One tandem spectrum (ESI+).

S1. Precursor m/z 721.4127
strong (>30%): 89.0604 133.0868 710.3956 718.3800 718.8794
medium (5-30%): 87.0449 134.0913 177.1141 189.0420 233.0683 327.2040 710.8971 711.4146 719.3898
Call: Ion formula probably C37H62NaO12+. Eluted at 309 s.

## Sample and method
Species: Mus musculus
MS platform: maXis 4G
Run details: extract: methanol; dose: 10x dilution; material: portal vein blood plasma; setting: specific-pathogen-free
Data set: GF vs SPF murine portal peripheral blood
